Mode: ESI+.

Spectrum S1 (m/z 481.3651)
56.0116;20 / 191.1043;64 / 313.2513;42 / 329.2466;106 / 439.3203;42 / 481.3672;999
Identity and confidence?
Ion formula probably C30H50NaO3+. Confidence 0.65. RT = 7.4 min.
Annotated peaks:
481.3672 = precursor
439.3203 = C27H44NaO3+
329.2466 = C20H34NaO2+
313.2513 = C20H34NaO+
191.1043 = C10H16NaO2+

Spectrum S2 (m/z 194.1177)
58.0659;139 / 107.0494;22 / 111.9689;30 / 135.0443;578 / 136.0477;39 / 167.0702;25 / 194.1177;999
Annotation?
[M]+ of C11H16NO2; best candidate, uncertain: (4-carboxyphenyl)methyl-trimethylazanium, C[N+](C)(C)Cc1ccc(C(=O)O)cc1. Confidence 0.58. RT = 7.5 min.
Candidates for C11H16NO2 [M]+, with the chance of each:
(4-carboxyphenyl)methyl-trimethylazanium, C[N+](C)(C)Cc1ccc(C(=O)O)cc1 (58%)
(3-carboxyphenyl)methyl-trimethylazanium, C[N+](C)(C)Cc1cccc(C(=O)O)c1 (6%)
not listed (36%)
Annotated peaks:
194.1177 = precursor
135.0443 = C8H7O2+
58.0659 = C3H8N+

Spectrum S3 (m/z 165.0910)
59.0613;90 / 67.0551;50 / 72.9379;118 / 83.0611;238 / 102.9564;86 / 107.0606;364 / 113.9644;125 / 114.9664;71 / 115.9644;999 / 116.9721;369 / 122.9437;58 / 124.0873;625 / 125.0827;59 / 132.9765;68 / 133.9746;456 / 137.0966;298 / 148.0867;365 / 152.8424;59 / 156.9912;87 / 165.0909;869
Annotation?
Ion formula probably C10H13O2+. Some main peaks are unassigned, so the spectrum may be mixed. RT = 7.5 min

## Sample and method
Organism: Rattus norvegicus
Mass spectrometer: Q Exactive
Study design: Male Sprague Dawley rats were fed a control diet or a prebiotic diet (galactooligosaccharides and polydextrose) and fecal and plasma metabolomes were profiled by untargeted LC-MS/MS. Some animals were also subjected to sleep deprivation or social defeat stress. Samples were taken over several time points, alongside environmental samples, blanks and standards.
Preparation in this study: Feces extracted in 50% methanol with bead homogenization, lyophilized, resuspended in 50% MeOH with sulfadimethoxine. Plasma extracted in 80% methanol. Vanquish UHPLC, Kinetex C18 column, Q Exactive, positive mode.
Treatment: control diet
Material: feces
Extract: methanol-water methanol-water (1:1)
Method: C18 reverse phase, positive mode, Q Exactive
Strain: Sprague Dawley
Time: time point 4
Latitude and longitude as deposited: 42.06 N, 87.67 W
Sleep: sleep deprivation
Data set: ONR Primary - Stool and Plasma
Keywords: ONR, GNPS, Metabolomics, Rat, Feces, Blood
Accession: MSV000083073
